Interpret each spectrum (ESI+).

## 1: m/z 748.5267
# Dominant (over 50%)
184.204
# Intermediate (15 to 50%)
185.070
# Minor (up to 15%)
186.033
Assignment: Tentative composition C43H75NO7P+. A better scan would help confirm this. Some main peaks are unassigned, so the spectrum may be mixed. It comes off at 1666 s.

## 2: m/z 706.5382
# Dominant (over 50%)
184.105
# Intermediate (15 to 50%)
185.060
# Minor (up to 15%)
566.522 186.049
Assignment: Tentative composition C38H77NO8P+. A better scan would help confirm this. Some main peaks are unassigned, so the spectrum may be mixed. It comes off at 1673 s.

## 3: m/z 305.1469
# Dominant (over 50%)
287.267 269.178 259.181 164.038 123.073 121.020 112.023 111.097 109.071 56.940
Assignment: Tentative composition C14H22N2NaO4+. This ion alone may not settle the call. It comes off at 1676 s.

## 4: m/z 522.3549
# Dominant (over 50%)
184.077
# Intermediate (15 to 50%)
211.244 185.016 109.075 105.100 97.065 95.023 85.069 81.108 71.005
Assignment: Tentative composition C26H53NO7P+. It comes off at 1667 s.

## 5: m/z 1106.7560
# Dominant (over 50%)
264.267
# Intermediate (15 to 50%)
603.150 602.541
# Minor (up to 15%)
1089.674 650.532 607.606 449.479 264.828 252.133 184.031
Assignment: Tentative composition C58H108NO18+. It comes off at 1693 s.
Annotated peaks: 264.267: C18H34N+; 650.532: C39H72NO6+

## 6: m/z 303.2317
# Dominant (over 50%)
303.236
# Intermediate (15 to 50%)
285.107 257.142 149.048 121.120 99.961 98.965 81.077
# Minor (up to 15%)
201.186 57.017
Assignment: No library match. Formula: undetermined. It comes off at 1675 s.

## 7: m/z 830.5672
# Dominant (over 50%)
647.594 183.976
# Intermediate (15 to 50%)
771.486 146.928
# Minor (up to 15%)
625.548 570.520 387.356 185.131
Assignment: Tentative composition C46H82NNaO8P+. It comes off at 1696 s.

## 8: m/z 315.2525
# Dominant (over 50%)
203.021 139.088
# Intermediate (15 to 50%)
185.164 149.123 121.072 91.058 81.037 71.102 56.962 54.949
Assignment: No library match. Formula: undetermined. It comes off at 1691 s.

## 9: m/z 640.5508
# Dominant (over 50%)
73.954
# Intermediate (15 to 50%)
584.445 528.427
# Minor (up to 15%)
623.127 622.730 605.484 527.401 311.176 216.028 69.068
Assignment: Tentative composition C38H74NO6+. It comes off at 1694 s.

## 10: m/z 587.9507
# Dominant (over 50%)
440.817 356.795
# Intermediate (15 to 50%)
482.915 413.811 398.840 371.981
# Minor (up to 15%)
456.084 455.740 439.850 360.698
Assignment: Likely inorganic or metal-containing ion. It comes off at 1690 s.

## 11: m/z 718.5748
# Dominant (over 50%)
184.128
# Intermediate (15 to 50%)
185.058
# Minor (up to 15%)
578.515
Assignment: Ion formula C40H81NO7P+; adduct and structure open. A better scan would help confirm this. Some main peaks are unassigned, so the spectrum may be mixed. It comes off at 1694 s.

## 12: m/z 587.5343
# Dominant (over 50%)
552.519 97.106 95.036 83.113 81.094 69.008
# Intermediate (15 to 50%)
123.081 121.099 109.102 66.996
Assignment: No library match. Formula: undetermined. It comes off at 1696 s.

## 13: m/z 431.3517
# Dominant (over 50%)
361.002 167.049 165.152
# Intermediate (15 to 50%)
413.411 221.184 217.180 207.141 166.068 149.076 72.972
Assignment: Tentative composition C28H47O3+. Some main peaks are unassigned, so the spectrum may be mixed. It comes off at 1666 s.

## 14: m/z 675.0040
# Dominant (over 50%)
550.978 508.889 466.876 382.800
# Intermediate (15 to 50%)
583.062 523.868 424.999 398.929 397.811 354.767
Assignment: Likely inorganic or metal-containing ion. It comes off at 1691 s.

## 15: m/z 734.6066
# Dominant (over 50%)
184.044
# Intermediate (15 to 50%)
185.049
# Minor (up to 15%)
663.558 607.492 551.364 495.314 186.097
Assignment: Tentative composition C41H85NO7P+. It comes off at 1695 s.

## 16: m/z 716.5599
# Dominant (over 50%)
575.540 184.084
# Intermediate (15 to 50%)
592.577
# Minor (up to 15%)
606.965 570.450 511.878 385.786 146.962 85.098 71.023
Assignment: Tentative composition C40H79NO7P+. It comes off at 1665 s.
Annotated peaks: 575.540: C38H71O3+

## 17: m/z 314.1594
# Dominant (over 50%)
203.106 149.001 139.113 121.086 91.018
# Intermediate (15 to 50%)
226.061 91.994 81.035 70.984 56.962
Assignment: Tentative composition C15H24NO6+. Some main peaks are unassigned, so the spectrum may be mixed. It comes off at 1689 s.

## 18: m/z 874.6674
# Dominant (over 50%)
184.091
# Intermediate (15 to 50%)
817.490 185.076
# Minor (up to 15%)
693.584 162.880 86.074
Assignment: Ion formula C52H93NO7P+; adduct and structure open. A better scan would help confirm this. Some main peaks are unassigned, so the spectrum may be mixed. It comes off at 1672 s.

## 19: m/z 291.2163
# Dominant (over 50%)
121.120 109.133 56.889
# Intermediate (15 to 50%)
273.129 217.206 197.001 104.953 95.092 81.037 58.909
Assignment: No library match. Formula: undetermined. It comes off at 1684 s.

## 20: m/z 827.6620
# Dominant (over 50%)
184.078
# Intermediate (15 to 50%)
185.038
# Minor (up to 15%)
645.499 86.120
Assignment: Tentative composition C47H92N2O7P+. Some main peaks are unassigned, so the spectrum may be mixed. It comes off at 1667 s.

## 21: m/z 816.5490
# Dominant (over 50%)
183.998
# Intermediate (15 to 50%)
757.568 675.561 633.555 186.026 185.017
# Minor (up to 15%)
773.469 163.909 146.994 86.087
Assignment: Tentative composition C45H80NNaO8P+. It comes off at 1673 s.
Annotated peaks: 183.998: CH8NNaO6P+

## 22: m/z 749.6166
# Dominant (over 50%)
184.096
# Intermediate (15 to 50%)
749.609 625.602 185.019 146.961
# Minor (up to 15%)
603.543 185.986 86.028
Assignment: Tentative composition C41H86N2O7P+. A better scan would help confirm this. It comes off at 1697 s.
Annotated peaks: 184.096: C9H14NO3+; 603.543: C38H71N2O3+; 749.609: C41H86N2O7P+ (precursor)

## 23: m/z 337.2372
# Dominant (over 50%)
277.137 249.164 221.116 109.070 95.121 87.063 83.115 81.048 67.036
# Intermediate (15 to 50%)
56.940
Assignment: Tentative composition C20H33O4+. Some main peaks are unassigned, so the spectrum may be mixed. It comes off at 1678 s.

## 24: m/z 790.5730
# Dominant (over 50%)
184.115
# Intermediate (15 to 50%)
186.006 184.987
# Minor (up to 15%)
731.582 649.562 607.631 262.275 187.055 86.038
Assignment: Tentative composition C44H82NNaO7P+. This ion alone may not settle the call. Some main peaks are unassigned, so the spectrum may be mixed. It comes off at 1672 s.

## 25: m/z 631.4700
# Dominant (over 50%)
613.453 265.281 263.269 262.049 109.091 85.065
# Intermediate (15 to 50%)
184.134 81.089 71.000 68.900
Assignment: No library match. Formula: undetermined. It comes off at 1695 s.

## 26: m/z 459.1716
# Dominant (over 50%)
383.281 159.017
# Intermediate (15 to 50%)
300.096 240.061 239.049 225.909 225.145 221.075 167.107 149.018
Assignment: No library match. Formula: undetermined. It comes off at 1681 s.

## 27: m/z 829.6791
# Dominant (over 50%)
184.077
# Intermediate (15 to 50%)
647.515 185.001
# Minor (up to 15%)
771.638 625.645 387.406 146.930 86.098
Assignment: Tentative composition C47H94N2O7P+. It comes off at 1699 s.

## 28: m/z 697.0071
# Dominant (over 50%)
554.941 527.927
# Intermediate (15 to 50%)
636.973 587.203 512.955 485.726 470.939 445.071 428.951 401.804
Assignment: Likely inorganic or metal-containing ion. It comes off at 1681 s.

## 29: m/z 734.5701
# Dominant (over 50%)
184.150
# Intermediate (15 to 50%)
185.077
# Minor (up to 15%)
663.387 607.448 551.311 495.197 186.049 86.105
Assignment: Tentative composition C40H81NO8P+. This ion alone may not settle the call. Some main peaks are unassigned, so the spectrum may be mixed. It comes off at 1699 s.

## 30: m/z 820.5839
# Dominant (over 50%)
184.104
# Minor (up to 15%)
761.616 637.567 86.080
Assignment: Tentative composition C47H83NO8P+. Some main peaks are unassigned, so the spectrum may be mixed. It comes off at 1670 s.

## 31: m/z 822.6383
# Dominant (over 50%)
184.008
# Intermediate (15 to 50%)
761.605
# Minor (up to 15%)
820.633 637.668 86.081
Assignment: Tentative composition C48H89NO7P+. This ion alone may not settle the call. It comes off at 1678 s.

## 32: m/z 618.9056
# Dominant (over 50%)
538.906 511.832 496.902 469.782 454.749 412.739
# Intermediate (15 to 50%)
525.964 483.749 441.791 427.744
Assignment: Likely inorganic or metal-containing ion. It comes off at 1687 s.

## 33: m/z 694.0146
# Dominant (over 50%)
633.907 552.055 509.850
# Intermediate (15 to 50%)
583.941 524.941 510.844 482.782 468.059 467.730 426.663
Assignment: Likely inorganic or metal-containing ion. It comes off at 1689 s.

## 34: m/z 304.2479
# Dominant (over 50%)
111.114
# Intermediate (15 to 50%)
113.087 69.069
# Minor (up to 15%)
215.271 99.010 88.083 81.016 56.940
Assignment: Tentative composition C16H34NO4+. Some main peaks are unassigned, so the spectrum may be mixed. It comes off at 1703 s.

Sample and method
Organism or sample type: Homo sapiens
Instrument: Orbitrap Eclipse
Method: MS/MS in quadrupole linear ion trap
Material: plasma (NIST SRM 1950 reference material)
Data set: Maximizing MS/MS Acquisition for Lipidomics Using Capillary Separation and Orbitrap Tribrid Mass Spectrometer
Keywords: lipidomics, nanoLC, tribrid instrument
Accession: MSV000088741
